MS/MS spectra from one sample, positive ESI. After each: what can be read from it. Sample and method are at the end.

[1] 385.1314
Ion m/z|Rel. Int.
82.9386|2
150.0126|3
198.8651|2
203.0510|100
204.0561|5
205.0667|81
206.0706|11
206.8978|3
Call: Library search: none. Ranked ion formulas (unconfirmed): C18H25O7S+ (67% of fragment height). Losses from the precursor: C6H12O6 to 205.0667. It comes off at 0.2 min.

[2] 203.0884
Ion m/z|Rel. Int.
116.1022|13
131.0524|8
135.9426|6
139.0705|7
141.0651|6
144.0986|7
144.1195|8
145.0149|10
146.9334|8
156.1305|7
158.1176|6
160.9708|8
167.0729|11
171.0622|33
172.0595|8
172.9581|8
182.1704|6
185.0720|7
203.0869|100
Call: Tentative composition C7H16NaO5+. The call may need more than this one scan. It comes off at 0.6 min.

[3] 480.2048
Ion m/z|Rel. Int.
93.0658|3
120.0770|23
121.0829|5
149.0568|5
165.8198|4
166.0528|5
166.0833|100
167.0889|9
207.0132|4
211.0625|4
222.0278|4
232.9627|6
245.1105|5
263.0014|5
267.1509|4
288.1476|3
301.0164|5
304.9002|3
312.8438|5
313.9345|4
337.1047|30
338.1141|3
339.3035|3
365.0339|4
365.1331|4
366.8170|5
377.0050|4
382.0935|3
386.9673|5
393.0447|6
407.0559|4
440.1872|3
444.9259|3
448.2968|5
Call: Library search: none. No formula scored well. It comes off at 0.7 min.

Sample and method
Species: Homo sapiens
Acquired on: maXis
Sample: material: skin; clinical group: healthy
Title: DrugMetabolism
Tags: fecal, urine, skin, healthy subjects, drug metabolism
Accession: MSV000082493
